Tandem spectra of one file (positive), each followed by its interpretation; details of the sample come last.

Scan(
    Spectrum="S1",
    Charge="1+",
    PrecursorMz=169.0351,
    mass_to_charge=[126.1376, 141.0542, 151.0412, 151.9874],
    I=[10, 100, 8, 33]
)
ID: Ion formula probably C5H5N4O3+. This scan alone may not settle the call. Much of the strong signal is not assigned to this ion. Retention time: 3.1 min.

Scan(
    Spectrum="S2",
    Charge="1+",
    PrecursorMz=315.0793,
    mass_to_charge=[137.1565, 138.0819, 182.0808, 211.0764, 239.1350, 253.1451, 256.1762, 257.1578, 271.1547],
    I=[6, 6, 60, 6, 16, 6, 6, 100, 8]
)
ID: Ion formula probably C10H16N2NaO8+. This scan alone may not settle the call. Much of the strong signal is not assigned to this ion. Retention time: 3.1 min.

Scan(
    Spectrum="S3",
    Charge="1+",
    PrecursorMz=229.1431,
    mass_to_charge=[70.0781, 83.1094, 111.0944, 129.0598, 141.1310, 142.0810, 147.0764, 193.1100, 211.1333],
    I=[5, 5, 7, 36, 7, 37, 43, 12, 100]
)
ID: Ion C12H21O4+, likely [M+H]+ of C12H20O4; structure open. Much of the strong signal is not assigned to this ion. Retention time: 3.1 min.

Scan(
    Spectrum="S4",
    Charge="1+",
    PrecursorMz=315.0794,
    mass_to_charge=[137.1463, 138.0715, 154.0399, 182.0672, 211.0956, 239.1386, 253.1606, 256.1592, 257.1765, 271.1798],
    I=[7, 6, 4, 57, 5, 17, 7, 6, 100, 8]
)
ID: Ion formula probably C10H16N2NaO8+. This scan alone may not settle the call. Much of the strong signal is not assigned to this ion. Retention time: 3.2 min.

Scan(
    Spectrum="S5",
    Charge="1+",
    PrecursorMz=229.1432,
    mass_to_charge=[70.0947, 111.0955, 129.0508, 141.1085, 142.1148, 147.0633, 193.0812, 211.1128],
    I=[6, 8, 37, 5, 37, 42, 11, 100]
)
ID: Composition C12H21O4+; not identified further. This scan alone may not settle the call. Much of the strong signal is not assigned to this ion. Retention time: 3.2 min.

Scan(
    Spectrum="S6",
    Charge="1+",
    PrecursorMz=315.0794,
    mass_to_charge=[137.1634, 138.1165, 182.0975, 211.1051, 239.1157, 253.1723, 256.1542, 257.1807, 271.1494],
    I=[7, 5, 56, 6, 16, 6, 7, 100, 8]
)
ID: Ion formula probably C10H16N2NaO8+. This scan alone may not settle the call. Much of the strong signal is not assigned to this ion. Retention time: 3.2 min.

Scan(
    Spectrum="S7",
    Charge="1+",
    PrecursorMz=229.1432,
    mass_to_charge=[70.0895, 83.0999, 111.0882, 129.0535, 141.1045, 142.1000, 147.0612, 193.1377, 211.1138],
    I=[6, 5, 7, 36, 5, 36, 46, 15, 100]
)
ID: Composition C12H21O4+; not identified further. This scan alone may not settle the call. Much of the strong signal is not assigned to this ion. Retention time: 3.2 min.

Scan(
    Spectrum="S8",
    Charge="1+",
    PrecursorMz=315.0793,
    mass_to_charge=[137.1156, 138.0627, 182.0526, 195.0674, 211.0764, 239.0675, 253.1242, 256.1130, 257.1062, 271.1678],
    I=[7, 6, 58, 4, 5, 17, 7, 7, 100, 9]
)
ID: Composition C10H16N2NaO8+; not identified further. This scan alone may not settle the call. Much of the strong signal is not assigned to this ion. Retention time: 3.2 min.

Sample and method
Species: Homo sapiens
Mass spectrometer: LTQ Orbitrap Velos (Thermo Scientific)
This injection: material: maternal plasma
Data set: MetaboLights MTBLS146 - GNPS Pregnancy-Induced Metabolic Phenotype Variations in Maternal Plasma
